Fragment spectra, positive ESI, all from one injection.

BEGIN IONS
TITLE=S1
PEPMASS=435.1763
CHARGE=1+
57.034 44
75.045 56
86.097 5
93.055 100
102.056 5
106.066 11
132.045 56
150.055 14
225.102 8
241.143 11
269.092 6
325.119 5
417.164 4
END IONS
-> Ion formula probably C21H27N2O8+. Estimated probability 0.63. Observed at 659 s.
Structure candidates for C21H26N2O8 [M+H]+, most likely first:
O=C(Nc1ccc(Cc2ccc(NC(=O)OCC(O)CO)cc2)cc1)OCC(O)CO (in silico) (0.18)
not listed (0.82)
Annotated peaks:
57.034 C3H5O+
75.045 C3H7O2+
86.097 C5H12N+
93.055 C3H9O3+
102.056 C4H8NO2+
106.066 C7H8N+
132.045 C8H6NO+
150.055 C8H8NO2+
225.102 C14H13N2O+
241.143 C13H21O4+
269.092 C15H13N2O3+
325.119 C18H17N2O4+

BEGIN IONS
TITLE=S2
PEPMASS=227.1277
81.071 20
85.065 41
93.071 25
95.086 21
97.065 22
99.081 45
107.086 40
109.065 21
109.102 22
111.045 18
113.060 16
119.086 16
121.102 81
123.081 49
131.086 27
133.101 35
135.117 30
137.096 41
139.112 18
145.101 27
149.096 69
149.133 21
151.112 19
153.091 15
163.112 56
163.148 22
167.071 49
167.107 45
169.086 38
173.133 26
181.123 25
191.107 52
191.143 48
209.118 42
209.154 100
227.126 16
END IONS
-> Ion C12H19O4+, likely [M+H]+ of C12H18O4; structure open. Estimated probability 0.84. Observed at 666 s.
Structure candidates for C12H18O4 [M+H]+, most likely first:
[(2E,6E)-8-acetyloxyocta-2,6-dienyl] acetate, CC(=O)OCC=CCCC=CCOC(C)=O (0.06)
12-hydroxyjasmonic acid, O=C(O)CC1CCC(=O)C1CC=CCCO (0.03)
not listed (0.91)
Annotated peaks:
81.071 C6H9+
85.065 C5H9O+
93.071 C7H9+
95.086 C7H11+
97.065 C6H9O+
99.081 C6H11O+
107.086 C8H11+
109.065 C7H9O+
109.102 C8H13+
111.045 C6H7O2+
113.060 C6H9O2+
119.086 C9H11+
121.102 C9H13+
123.081 C8H11O+
131.086 C10H11+
133.101 C10H13+
135.117 C10H15+
137.096 C9H13O+
139.112 C9H15O+
145.101 C11H13+
149.096 C10H13O+
149.133 C11H17+
151.112 C10H15O+
153.091 C9H13O2+
163.112 C11H15O+
167.071 C9H11O3+
167.107 C10H15O2+
169.086 C9H13O3+
181.123 C11H17O2+
191.107 C12H15O2+
209.118 C12H17O3+
227.126 precursor

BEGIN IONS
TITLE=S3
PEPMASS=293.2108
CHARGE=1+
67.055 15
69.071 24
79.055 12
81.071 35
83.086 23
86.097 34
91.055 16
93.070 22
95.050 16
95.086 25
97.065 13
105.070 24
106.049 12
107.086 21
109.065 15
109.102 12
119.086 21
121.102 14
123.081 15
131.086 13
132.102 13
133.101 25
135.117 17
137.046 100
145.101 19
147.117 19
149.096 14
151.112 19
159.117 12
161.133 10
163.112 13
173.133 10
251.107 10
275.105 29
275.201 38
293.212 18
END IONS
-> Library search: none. Formula: undetermined. Precursor loses H2O to 275.201. Fragments with one fitting formula: 173.133 C13H17+, 161.133 C12H17+, 159.117 C12H15+, 147.117 C11H15+, 145.101 C11H13+, 135.117 C10H15+, 133.101 C10H13+, 131.086 C10H11+, 121.102 C9H13+, 119.086 C9H11+, 109.102 C8H13+, 109.065 C7H9O+, 107.086 C8H11+, 105.070 C8H9+, 97.065 C6H9O+, 95.086 C7H11+, 95.050 C6H7O+, 93.070 C7H9+, 91.055 C7H7+, 86.097 C5H12N+, 83.086 C6H11+, 81.071 C6H9+, 79.055 C6H7+, 69.071 C5H9+, 67.055 C5H7+. Observed at 659 s.

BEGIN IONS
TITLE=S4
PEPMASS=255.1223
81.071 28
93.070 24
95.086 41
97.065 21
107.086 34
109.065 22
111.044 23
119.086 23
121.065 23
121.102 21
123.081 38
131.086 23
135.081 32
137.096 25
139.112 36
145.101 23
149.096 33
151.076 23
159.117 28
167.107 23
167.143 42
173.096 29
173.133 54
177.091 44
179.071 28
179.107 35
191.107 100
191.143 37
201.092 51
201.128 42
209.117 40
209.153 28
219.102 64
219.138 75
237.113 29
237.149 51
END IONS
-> Ion C13H19O5+, likely [M+H]+ of C13H18O5; structure open. Estimated probability 0.81. Observed at 642 s.
Annotated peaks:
81.071 C6H9+
93.070 C7H9+
95.086 C7H11+
97.065 C6H9O+
107.086 C8H11+
109.065 C7H9O+
111.044 C6H7O2+
119.086 C9H11+
121.065 C8H9O+
121.102 C9H13+
123.081 C8H11O+
131.086 C10H11+
135.081 C9H11O+
137.096 C9H13O+
139.112 C9H15O+
145.101 C11H13+
149.096 C10H13O+
151.076 C9H11O2+
159.117 C12H15+
167.107 C10H15O2+
167.143 C11H19O+
173.096 C12H13O+
177.091 C11H13O2+
179.071 C10H11O3+
179.107 C11H15O2+
191.107 C12H15O2+
201.092 C13H13O2+
219.102 C13H15O3+
237.113 C13H17O4+

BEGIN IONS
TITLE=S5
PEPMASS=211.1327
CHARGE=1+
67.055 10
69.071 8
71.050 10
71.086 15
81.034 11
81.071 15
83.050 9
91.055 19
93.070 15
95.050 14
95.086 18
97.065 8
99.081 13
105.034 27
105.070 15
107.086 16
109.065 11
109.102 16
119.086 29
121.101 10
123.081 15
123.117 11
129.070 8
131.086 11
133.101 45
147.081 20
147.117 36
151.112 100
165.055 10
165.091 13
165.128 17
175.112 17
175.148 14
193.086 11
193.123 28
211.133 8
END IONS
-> [M+H]+ of C12H18O3, probably Jasmonic acid, CCC=CCC1C(=O)CCC1CC(=O)O. Estimated probability 0.78. Observed at 654 s.
Structure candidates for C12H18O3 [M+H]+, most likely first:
Jasmonic acid, CCC=CCC1C(=O)CCC1CC(=O)O (0.78)
not listed (0.22)
Annotated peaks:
67.055 C5H7+
69.071 C5H9+ (piece *CC=CCC)
71.050 C4H7O+
71.086 C5H11+ (piece *CC=CCC)
81.034 C5H5O+
81.071 C6H9+
83.050 C5H7O+
91.055 C7H7+
93.070 C7H9+
95.050 C6H7O+
95.086 C7H11+
97.065 C6H9O+
99.081 C6H11O+
105.034 C7H5O+
105.070 C8H9+
107.086 C8H11+
109.065 C7H9O+
109.102 C8H13+
119.086 C9H11+
121.101 C9H13+
123.081 C8H11O+
123.117 C9H15+
129.070 C10H9+
131.086 C10H11+
133.101 C10H13+
147.081 C10H11O+
147.117 C11H15+
151.112 C10H15O+ (piece *C1CCC(=O)C1CC=CCC)
165.091 C10H13O2+
165.128 C11H17O+
175.112 C12H15O+
193.123 C12H17O2+
211.133 precursor

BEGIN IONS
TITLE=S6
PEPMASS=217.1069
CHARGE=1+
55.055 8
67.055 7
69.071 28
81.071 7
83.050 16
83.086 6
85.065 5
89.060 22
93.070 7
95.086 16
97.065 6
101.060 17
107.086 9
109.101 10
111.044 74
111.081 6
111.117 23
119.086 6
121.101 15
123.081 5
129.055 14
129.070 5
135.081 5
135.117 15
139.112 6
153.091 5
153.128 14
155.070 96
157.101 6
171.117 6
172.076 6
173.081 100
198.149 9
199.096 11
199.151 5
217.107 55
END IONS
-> Ion C10H17O5+, likely [M+H]+ of C10H16O5; structure open. Estimated probability 0.78. Observed at 678 s.
Structure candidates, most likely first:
Lactone G (AA-DEG), O=C1CCCCC(=O)OCCOCCO1 as [M+H]+ (0.12)
bis(2-hydroxyethyl) hexanedioate, O=C(CCCCC(=O)OCCO)OCCO as [M+H-H2O]+ (0.05)
6-[2-(2-hydroxyethoxy)ethoxy]-6-oxohexanoic acid, O=C(O)CCCCC(=O)OCCOCCO as [M+H-H2O]+ (0.04)
not listed (0.79)
Annotated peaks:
55.055 C4H7+
67.055 C5H7+
69.071 C5H9+
81.071 C6H9+
83.050 C5H7O+
83.086 C6H11+
85.065 C5H9O+
89.060 C4H9O2+
93.070 C7H9+
95.086 C7H11+
97.065 C6H9O+
101.060 C5H9O2+
107.086 C8H11+
109.101 C8H13+
111.044 C6H7O2+
111.081 C7H11O+
111.117 C8H15+
119.086 C9H11+
121.101 C9H13+
123.081 C8H11O+
129.055 C6H9O3+
135.081 C9H11O+
139.112 C9H15O+
153.091 C9H13O2+
155.070 C8H11O3+
173.081 C8H13O4+
199.096 C10H15O4+
217.107 precursor

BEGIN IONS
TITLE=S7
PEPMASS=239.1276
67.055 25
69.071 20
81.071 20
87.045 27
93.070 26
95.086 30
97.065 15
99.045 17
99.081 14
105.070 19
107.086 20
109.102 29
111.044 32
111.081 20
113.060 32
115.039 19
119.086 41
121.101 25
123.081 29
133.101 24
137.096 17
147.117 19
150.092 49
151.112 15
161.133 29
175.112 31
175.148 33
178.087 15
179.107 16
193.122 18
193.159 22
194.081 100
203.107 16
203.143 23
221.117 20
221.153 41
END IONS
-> Ion C13H19O4+, likely [M+H]+ of C13H18O4; structure open. Estimated probability 0.82. Observed at 676 s.
Annotated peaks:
67.055 C5H7+
69.071 C5H9+
81.071 C6H9+
87.045 C4H7O2+
93.070 C7H9+
95.086 C7H11+
97.065 C6H9O+
99.045 C5H7O2+
99.081 C6H11O+
105.070 C8H9+
107.086 C8H11+
109.102 C8H13+
111.044 C6H7O2+
111.081 C7H11O+
113.060 C6H9O2+
115.039 C5H7O3+
119.086 C9H11+
121.101 C9H13+
123.081 C8H11O+
133.101 C10H13+
137.096 C9H13O+
147.117 C11H15+
151.112 C10H15O+
161.133 C12H17+
175.112 C12H15O+
179.107 C11H15O2+
203.107 C13H15O2+
221.117 C13H17O3+

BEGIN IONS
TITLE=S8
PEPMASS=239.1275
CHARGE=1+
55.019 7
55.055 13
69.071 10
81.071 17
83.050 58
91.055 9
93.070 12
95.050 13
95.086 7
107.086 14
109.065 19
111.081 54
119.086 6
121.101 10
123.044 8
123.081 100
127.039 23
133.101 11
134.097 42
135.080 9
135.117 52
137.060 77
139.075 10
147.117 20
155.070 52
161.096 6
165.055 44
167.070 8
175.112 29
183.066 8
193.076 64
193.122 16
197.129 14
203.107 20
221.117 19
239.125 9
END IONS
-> Ion formula probably C13H19O4+. Estimated probability 0.81. Observed at 644 s.
Annotated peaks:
55.019 C3H3O+
55.055 C4H7+
69.071 C5H9+
81.071 C6H9+
83.050 C5H7O+
91.055 C7H7+
93.070 C7H9+
95.050 C6H7O+
95.086 C7H11+
107.086 C8H11+
109.065 C7H9O+
111.081 C7H11O+
119.086 C9H11+
121.101 C9H13+
123.044 C7H7O2+
123.081 C8H11O+
127.039 C6H7O3+
133.101 C10H13+
135.080 C9H11O+
135.117 C10H15+
137.060 C8H9O2+
139.075 C8H11O2+
147.117 C11H15+
155.070 C8H11O3+
161.096 C11H13O+
165.055 C9H9O3+
167.070 C9H11O3+
175.112 C12H15O+
183.066 C9H11O4+
193.122 C12H17O2+
203.107 C13H15O2+
221.117 C13H17O3+

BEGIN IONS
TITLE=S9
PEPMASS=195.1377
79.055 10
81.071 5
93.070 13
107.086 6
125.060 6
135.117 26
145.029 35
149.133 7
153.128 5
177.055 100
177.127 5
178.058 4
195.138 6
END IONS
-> Composition C12H19O2+; not identified further. Much of the strong signal is not assigned to this ion. Observed at 681 s.

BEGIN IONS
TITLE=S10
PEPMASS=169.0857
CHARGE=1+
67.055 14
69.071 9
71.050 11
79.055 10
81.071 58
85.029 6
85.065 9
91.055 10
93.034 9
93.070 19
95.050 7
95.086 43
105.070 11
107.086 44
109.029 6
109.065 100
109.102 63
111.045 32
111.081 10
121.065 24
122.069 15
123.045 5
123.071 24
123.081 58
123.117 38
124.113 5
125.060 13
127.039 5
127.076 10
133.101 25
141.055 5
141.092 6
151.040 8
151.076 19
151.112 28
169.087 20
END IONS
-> Ion C9H13O3+, likely [M+H]+ of C9H12O3; structure open. Estimated probability 0.77. Observed at 640 s.
Annotated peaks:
67.055 C5H7+
69.071 C5H9+
71.050 C4H7O+
79.055 C6H7+
81.071 C6H9+
85.029 C4H5O2+
85.065 C5H9O+
91.055 C7H7+
93.034 C6H5O+
93.070 C7H9+
95.050 C6H7O+
95.086 C7H11+
105.070 C8H9+
107.086 C8H11+
109.029 C6H5O2+
109.065 C7H9O+
111.045 C6H7O2+
111.081 C7H11O+
121.065 C8H9O+
123.045 C7H7O2+
123.081 C8H11O+
125.060 C7H9O2+
127.039 C6H7O3+
127.076 C7H11O2+
141.055 C7H9O3+
141.092 C8H13O2+
151.076 C9H11O2+
169.087 precursor

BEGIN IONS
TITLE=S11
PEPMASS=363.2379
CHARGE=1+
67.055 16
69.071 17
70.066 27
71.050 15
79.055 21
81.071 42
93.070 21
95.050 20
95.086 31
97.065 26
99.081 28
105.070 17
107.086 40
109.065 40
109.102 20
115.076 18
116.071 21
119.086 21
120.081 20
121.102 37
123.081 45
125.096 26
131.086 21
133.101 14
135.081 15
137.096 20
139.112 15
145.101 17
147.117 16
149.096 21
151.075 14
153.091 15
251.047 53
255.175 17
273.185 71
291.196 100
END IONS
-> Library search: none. Formula: undetermined. Fragments with one fitting formula: 147.117 C11H15+, 145.101 C11H13+, 133.101 C10H13+, 131.086 C10H11+, 121.102 C9H13+, 120.081 C8H10N+, 119.086 C9H11+, 116.071 C5H10NO2+, 109.102 C8H13+, 107.086 C8H11+, 105.070 C8H9+, 99.081 C6H11O+, 97.065 C6H9O+, 95.086 C7H11+, 95.050 C6H7O+, 93.070 C7H9+, 81.071 C6H9+, 79.055 C6H7+, 71.050 C4H7O+, 70.066 C4H8N+, 69.071 C5H9+, 67.055 C5H7+. Observed at 654 s.

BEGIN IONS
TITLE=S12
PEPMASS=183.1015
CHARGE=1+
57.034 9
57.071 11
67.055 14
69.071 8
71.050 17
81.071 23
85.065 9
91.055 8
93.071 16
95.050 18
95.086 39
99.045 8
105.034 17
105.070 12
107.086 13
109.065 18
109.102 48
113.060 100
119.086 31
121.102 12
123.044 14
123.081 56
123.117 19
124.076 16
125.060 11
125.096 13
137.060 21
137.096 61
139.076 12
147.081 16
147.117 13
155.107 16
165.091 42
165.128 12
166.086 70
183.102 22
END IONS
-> Ion C10H15O3+, likely [M+H]+ of C10H14O3; structure open. Estimated probability 0.85. Observed at 668 s.
Annotated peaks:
57.034 C3H5O+
57.071 C4H9+
67.055 C5H7+
69.071 C5H9+
71.050 C4H7O+
81.071 C6H9+
85.065 C5H9O+
91.055 C7H7+
93.071 C7H9+
95.050 C6H7O+
95.086 C7H11+
99.045 C5H7O2+
105.034 C7H5O+
105.070 C8H9+
107.086 C8H11+
109.065 C7H9O+
109.102 C8H13+
113.060 C6H9O2+
119.086 C9H11+
121.102 C9H13+
123.044 C7H7O2+
123.081 C8H11O+
125.060 C7H9O2+
125.096 C8H13O+
137.060 C8H9O2+
137.096 C9H13O+
139.076 C8H11O2+
147.081 C10H11O+
155.107 C9H15O2+
165.091 C10H13O2+
183.102 precursor

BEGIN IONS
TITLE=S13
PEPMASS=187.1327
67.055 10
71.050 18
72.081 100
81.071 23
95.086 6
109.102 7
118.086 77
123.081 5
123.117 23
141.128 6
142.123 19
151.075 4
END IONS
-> Ion C10H19O3+, likely [M+H]+ of C10H18O3; structure open. Much of the strong signal is not assigned to this ion. Observed at 642 s.

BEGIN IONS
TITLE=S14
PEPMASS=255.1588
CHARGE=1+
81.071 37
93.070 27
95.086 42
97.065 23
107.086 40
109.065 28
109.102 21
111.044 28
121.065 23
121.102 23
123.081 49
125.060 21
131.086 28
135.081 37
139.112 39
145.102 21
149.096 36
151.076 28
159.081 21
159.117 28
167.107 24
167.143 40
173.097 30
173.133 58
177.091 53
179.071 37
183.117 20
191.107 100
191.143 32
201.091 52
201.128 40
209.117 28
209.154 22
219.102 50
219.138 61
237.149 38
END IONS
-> Composition C14H23O4+; not identified further. A better scan would help confirm this. Estimated probability 0.97. Observed at 641 s.
Annotated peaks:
81.071 C6H9+
93.070 C7H9+
95.086 C7H11+
97.065 C6H9O+
107.086 C8H11+
109.065 C7H9O+
109.102 C8H13+
111.044 C6H7O2+
121.065 C8H9O+
121.102 C9H13+
123.081 C8H11O+
125.060 C7H9O2+
131.086 C10H11+
135.081 C9H11O+
139.112 C9H15O+
145.102 C11H13+
149.096 C10H13O+
151.076 C9H11O2+
159.081 C11H11O+
159.117 C12H15+
167.107 C10H15O2+
167.143 C11H19O+
173.097 C12H13O+
173.133 C13H17+
177.091 C11H13O2+
183.117 C14H15+
191.107 C12H15O2+
191.143 C13H19O+
201.128 C14H17O+
209.154 C13H21O2+
219.138 C14H19O2+
237.149 C14H21O3+

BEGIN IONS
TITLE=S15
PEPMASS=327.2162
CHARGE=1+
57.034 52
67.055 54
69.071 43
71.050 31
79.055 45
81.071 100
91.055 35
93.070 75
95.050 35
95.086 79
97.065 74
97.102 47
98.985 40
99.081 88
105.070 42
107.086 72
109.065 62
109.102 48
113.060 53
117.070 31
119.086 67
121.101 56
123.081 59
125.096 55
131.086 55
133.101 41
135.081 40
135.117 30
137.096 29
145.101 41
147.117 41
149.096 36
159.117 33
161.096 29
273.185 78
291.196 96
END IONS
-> Ion C18H31O5+, likely [M+H]+ of C18H30O5; structure open. Estimated probability 0.79. Observed at 676 s.
Annotated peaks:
57.034 C3H5O+
67.055 C5H7+
69.071 C5H9+
71.050 C4H7O+
79.055 C6H7+
81.071 C6H9+
91.055 C7H7+
93.070 C7H9+
95.050 C6H7O+
95.086 C7H11+
97.065 C6H9O+
97.102 C7H13+
99.081 C6H11O+
105.070 C8H9+
107.086 C8H11+
109.065 C7H9O+
109.102 C8H13+
113.060 C6H9O2+
117.070 C9H9+
119.086 C9H11+
121.101 C9H13+
123.081 C8H11O+
125.096 C8H13O+
131.086 C10H11+
133.101 C10H13+
135.081 C9H11O+
135.117 C10H15+
137.096 C9H13O+
145.101 C11H13+
147.117 C11H15+
149.096 C10H13O+
159.117 C12H15+
161.096 C11H13O+
273.185 C18H25O2+
291.196 C18H27O3+

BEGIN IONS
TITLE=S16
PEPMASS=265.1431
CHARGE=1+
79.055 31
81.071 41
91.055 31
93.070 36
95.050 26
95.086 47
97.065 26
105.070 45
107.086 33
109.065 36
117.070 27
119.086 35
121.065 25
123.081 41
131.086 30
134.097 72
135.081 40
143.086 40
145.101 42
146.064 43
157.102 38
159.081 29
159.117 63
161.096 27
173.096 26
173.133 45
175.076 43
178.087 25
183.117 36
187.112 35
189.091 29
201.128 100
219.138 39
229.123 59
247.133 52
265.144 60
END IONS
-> Ion C15H21O4+, likely [M+H]+ of C15H20O4; structure open. Estimated probability 0.85. Observed at 643 s.
Annotated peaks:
79.055 C6H7+
81.071 C6H9+
91.055 C7H7+
93.070 C7H9+
95.050 C6H7O+
95.086 C7H11+
97.065 C6H9O+
105.070 C8H9+
107.086 C8H11+
109.065 C7H9O+
117.070 C9H9+
119.086 C9H11+
121.065 C8H9O+
123.081 C8H11O+
131.086 C10H11+
135.081 C9H11O+
143.086 C11H11+
145.101 C11H13+
157.102 C12H13+
159.081 C11H11O+
159.117 C12H15+
161.096 C11H13O+
173.096 C12H13O+
173.133 C13H17+
175.076 C11H11O2+
183.117 C14H15+
187.112 C13H15O+
189.091 C12H13O2+
201.128 C14H17O+
219.138 C14H19O2+
229.123 C15H17O2+
247.133 C15H19O3+
265.144 precursor

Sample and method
Organism or sample type: Mus musculus
Mass spectrometer: Q-Exactive
Study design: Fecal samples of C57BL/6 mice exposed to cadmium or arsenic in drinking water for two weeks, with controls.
Sample: method: nanoLC Q-Exactive positive DDA; material: feces; medium: drinking water; time: 2 weeks exposure; strain: C57BL/6
Dataset: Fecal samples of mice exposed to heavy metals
